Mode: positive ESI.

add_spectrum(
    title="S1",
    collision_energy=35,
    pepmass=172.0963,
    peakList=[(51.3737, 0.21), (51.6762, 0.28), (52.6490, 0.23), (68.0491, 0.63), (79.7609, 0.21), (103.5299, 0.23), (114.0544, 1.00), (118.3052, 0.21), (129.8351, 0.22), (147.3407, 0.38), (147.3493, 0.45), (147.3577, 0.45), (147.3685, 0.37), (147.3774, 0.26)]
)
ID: Likely formula C8H13NO3 ([M+H]+, ion C8H14NO3+). Some main peaks are unassigned, so the spectrum may be mixed. The spectrum may be mixed. RT = 8.3 min

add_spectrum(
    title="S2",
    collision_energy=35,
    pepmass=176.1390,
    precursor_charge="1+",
    peakList=[(58.0648, 0.10, "C3H8N+"), (59.0601, 0.01), (59.0726, 0.09), (118.0858, 1.00, "C5H12NO2+ (C2H6N2 lost)")]
)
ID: Ion formula probably C7H18N3O2+. RT = 8.4 min

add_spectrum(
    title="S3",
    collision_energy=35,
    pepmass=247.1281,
    peakList=[(56.0493, 0.03), (60.0805, 0.32, "C3H10N+"), (84.0440, 0.14, "C4H6NO+"), (84.0804, 0.03), (98.0042, 0.02), (100.0388, 0.03), (105.0873, 0.02), (124.8843, 0.02), (128.0337, 1.00, "C5H6NO3+"), (143.1174, 0.12, "C7H15N2O+"), (170.0808, 0.05, "C8H12NO3+ (C2H7NO2 lost)"), (205.8693, 0.02), (222.7645, 0.03)]
)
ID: Ion formula probably C10H19N2O5+. RT = 8.2 min

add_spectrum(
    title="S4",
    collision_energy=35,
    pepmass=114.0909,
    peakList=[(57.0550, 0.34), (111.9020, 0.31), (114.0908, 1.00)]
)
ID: Ion formula probably C6H12NO+. Another ion of the same compound would help confirm this. RT = 8.3 min

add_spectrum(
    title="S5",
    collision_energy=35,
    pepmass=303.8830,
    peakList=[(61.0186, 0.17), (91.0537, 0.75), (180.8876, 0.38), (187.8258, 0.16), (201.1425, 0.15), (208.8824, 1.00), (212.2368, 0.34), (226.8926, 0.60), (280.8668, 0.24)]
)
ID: Reads as inorganic or metal-containing ion. This scan alone may not settle the call. The spectrum may be mixed. RT = 8.5 min

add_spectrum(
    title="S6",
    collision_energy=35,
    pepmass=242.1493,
    peakList=[(65.0518, 0.15), (70.0648, 0.46, "C4H8N+"), (72.0805, 0.33, "C4H10N+"), (75.9965, 0.13), (86.0596, 1.00, "C4H8NO+"), (129.1016, 0.80, "C6H13N2O+"), (145.0969, 0.43, "C6H13N2O2+ (C5H7NO lost)"), (225.0854, 0.15), (242.1494, 0.27, "C11H20N3O3+ (precursor)")]
)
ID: Likely O=C(NCC(=O)N1CCCC1)C1CC(O)CN1 or a close isomer (C11H19N3O3, [M+H]+). RT = 8.2 min.
Chance of each structure for C11H19N3O3 [M+H]+: O=C(NCC(=O)N1CCCC1)C1CC(O)CN1 (0.73); none of these (0.27)

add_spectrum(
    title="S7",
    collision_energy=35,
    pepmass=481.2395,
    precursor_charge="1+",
    peakList=[(70.0649, 0.81, "C4H8N+"), (186.1226, 0.64, "C8H16N3O2+"), (199.2536, 0.70), (211.1074, 0.72, "C10H15N2O3+"), (239.1018, 1.00), (244.2017, 0.72), (381.2695, 0.83), (429.3579, 0.81)]
)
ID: Likely formula C21H32N6O7 ([M+H]+, ion C21H33N6O7+). This scan alone may not settle the call. RT = 8.3 min.
Chance of each structure for C21H32N6O7 [M+H]+: CC(NC(=O)C1CCCN1C(=O)CNC(=O)C1CC(O)CN1C(=O)C1CCCN1C=O)C(N)=O (in silico) (0.18); none of these (0.82)

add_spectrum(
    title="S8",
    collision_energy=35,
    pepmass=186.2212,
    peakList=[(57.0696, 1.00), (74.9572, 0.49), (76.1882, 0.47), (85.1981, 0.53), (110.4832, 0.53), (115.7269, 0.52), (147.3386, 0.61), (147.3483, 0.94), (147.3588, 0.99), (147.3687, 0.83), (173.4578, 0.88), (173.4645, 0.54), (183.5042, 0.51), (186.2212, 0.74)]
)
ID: Composition C12H28N+; not identified further. This scan alone may not settle the call. Some main peaks are unassigned, so the spectrum may be mixed. RT = 8.4 min

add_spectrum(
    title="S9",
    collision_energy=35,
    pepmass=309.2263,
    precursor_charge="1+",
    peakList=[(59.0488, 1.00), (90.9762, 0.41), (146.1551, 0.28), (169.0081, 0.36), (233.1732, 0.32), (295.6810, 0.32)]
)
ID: Tentatively PPG (5), CC(O)COC(C)COC(C)COC(C)COC(C)CO (C15H32O6, [M+H]+). RT = 8.3 min

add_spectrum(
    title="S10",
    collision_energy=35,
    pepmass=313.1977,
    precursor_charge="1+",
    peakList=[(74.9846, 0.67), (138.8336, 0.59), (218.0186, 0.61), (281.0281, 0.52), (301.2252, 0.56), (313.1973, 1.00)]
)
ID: Ion formula probably C13H25N6O3+. This scan alone may not settle the call. Some main peaks are unassigned, so the spectrum may be mixed. RT = 8.3 min

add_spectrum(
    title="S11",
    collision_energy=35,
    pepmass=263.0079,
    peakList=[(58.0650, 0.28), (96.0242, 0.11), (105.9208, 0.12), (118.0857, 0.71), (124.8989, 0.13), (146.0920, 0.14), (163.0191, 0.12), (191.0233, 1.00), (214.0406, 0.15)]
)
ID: Not annotated. RT = 8.4 min

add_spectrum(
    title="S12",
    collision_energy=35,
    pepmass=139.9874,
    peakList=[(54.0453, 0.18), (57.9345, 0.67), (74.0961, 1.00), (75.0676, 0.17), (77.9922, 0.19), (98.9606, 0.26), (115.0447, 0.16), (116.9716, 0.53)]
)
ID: Reads as inorganic or metal-containing ion. This scan alone may not settle the call. The spectrum may be mixed. RT = 8.5 min

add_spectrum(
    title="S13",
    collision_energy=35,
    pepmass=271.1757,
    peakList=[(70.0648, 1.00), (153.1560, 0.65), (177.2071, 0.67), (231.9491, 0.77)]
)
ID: Composition C12H23N4O3+; not identified further. This scan alone may not settle the call. Some main peaks are unassigned, so the spectrum may be mixed. RT = 8.5 min

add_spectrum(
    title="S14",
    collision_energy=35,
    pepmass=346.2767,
    peakList=[(75.0257, 0.69, "C3H7S+"), (93.0362, 0.93, "C3H9OS+"), (117.0724, 0.75, "C6H13S+"), (204.0983, 0.54), (304.2298, 1.00, "C16H34NO2S+ (C3H6 lost)")]
)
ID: Ion formula probably C19H40NO2S+. This scan alone may not settle the call. RT = 8.6 min

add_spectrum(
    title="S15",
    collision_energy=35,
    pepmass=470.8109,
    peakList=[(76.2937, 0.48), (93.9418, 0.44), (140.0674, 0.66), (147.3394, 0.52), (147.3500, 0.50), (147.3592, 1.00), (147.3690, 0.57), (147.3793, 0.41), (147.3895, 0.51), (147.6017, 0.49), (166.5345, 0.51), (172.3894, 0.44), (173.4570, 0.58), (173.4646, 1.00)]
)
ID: Reads as inorganic or metal-containing ion. This scan alone may not settle the call. RT = 8.5 min

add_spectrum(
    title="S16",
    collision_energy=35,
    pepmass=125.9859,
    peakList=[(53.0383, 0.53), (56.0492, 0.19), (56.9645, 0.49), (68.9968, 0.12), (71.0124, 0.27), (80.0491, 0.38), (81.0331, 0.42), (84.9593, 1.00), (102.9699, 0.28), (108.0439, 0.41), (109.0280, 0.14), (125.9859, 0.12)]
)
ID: Unknown. The spectrum may be mixed. RT = 8.3 min

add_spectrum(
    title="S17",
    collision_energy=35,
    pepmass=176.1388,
    peakList=[(58.0648, 0.08, "C3H8N+"), (59.0726, 0.10), (118.0857, 1.00, "C5H12NO2+ (C2H6N2 lost)"), (173.4587, 0.03), (173.4678, 0.01)]
)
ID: Ion formula probably C7H18N3O2+. RT = 8.4 min

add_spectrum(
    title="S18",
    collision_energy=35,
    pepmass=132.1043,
    peakList=[(58.0648, 0.78, "C3H8N+ (C3H6O2 lost)"), (59.0727, 0.52), (60.0805, 0.01), (86.0960, 0.04, "C5H12N+ (CH2O2 lost)"), (132.1014, 1.00, "C6H14NO2+ (precursor)")]
)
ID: Likely formula C6H13NO2 ([M+H]+, ion C6H14NO2+). RT = 8.3 min

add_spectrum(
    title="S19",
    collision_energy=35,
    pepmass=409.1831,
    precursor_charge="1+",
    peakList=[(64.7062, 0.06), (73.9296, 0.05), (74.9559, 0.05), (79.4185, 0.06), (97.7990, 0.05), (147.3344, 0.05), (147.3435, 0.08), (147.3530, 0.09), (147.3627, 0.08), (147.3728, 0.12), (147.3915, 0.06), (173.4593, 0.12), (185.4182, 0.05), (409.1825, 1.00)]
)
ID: Ion formula probably C17H30KN4O5+. Another ion of the same compound would help confirm this. RT = 8.2 min

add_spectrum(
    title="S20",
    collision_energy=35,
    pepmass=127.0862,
    peakList=[(60.3756, 0.11), (63.3517, 0.11), (85.0756, 1.00, "C4H9N2+ (C2H2O lost)"), (86.3261, 0.11), (88.5952, 0.12), (88.9892, 0.12), (107.5087, 0.13)]
)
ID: Likely formula C6H10N2O ([M+H]+, ion C6H11N2O+). This scan alone may not settle the call. RT = 8.3 min

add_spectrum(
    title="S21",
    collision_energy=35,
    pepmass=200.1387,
    peakList=[(53.0843, 0.17), (53.9868, 0.18), (57.0696, 1.00, "C4H9+"), (57.0710, 0.20), (70.0647, 0.66, "C4H8N+"), (71.0852, 0.41, "C5H11+"), (100.0487, 0.19), (123.1582, 0.18), (140.0697, 0.24, "C7H10NO2+ (C2H8N2 lost)"), (200.1390, 0.72, "C9H18N3O2+ (precursor)")]
)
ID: Ion formula probably C9H18N3O2+. The spectrum may be mixed. RT = 8.6 min

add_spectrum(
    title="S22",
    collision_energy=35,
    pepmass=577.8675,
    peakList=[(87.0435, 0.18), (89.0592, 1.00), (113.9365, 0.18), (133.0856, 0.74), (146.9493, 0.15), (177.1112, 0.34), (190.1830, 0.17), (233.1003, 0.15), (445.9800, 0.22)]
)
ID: No annotation. The spectrum may be mixed. RT = 8.3 min

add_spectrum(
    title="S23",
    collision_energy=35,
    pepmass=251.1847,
    peakList=[(58.0422, 0.18), (59.0488, 1.00, "C3H7O+"), (85.0955, 0.19), (98.9838, 0.47)]
)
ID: Ion formula probably C12H27O5+. RT = 8.3 min.
Chance of each structure for C12H26O5 [M+H]+: Tetrapropylene glycol, CC(O)COC(C)COC(C)COC(C)CO (0.41); none of these (0.59)

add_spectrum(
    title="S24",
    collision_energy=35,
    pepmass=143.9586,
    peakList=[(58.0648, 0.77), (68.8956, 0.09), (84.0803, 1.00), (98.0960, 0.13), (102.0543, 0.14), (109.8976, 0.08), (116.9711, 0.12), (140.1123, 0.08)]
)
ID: Unknown. The spectrum may be mixed. RT = 8.3 min

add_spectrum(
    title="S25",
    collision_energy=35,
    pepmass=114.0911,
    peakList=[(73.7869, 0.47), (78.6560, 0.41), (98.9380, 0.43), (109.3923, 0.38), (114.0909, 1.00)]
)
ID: Ion formula probably C6H12NO+. This scan alone may not settle the call. RT = 8.5 min

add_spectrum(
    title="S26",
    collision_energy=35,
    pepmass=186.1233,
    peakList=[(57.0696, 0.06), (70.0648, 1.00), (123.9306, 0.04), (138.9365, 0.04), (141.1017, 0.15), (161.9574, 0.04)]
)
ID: Neutral losses: CH3NO to 141.1017. RT = 8.3 min

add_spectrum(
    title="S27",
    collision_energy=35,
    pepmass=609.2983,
    peakList=[(89.0593, 0.65, "C4H9O2+"), (133.0854, 0.74, "C6H13O3+"), (226.1179, 0.42, "C10H16N3O3+"), (232.2524, 0.42), (234.7621, 0.55), (296.1238, 0.77, "C14H14N7O+"), (394.3323, 0.43), (424.1817, 1.00), (524.8751, 0.43), (592.2704, 0.48, "C26H38N7O9+ (NH3 lost)")]
)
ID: Ion formula probably C26H41N8O9+. This scan alone may not settle the call. The spectrum may be mixed. RT = 8.6 min

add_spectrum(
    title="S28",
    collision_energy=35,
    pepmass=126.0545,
    peakList=[(53.0383, 0.10, "C4H5+ (C2H3NO2 lost)"), (54.0336, 0.03, "C3H4N+ (C3H4O2 lost)"), (56.0492, 0.04, "C3H6N+ (C3H2O2 lost)"), (56.9645, 0.14), (70.0648, 0.04, "C4H8N+ (C2O2 lost)"), (71.0124, 0.06, "C3H3O2+ (C3H5N lost)"), (80.0491, 0.10, "C5H6N+ (CH2O2 lost)"), (80.0515, 0.02), (81.0331, 0.11, "C5H5O+ (CH3NO lost)"), (84.9593, 0.22), (98.0598, 0.02, "C5H8NO+ (CO lost)"), (102.9699, 0.04), (108.0439, 0.08, "C6H6NO+ (H2O lost)"), (126.0544, 1.00, "C6H8NO2+ (precursor)")]
)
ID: Likely formula C6H7NO2 ([M+H]+, ion C6H8NO2+). RT = 8.4 min.
Chance of each structure for C6H7NO2 [M+H]+: 7-methyl-4H-1,4-oxazepin-5-one, CC1=CC(=O)NC=CO1 (0.09); 2-methyl-4H-1,4-oxazepin-5-one, CC1=CNC(=O)C=CO1 (0.06); Cc1occc(=O)c1N (in silico) (0.04); 2-methyl-1,4-oxazepin-6-ol, CC1=CN=CC(O)=CO1 (0.03); Cc1c(N)occc1=O (in silico) (0.03); none of these (0.75)

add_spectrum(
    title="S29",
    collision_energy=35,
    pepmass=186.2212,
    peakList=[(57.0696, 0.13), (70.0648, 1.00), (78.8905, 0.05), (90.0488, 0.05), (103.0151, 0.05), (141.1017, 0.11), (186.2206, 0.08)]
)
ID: Composition C12H28N+; not identified further. The spectrum may be mixed. RT = 8.3 min

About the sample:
Sample origin: Homo sapiens
Instrument: Obitrap ID-X Tribrid
Clinical group: deceased body donor
Time: 219 days post-mortem
Material: tibial bone
Method: HILIC, positive ESI, metabolomics
Decomposition stage: Skeletonised
Data set: The “ForensOMICS” approach to forensic post-mortem interval estimation: combining metabolomics, lipidomics and proteomics for the analysis human skeletal remains
Accession: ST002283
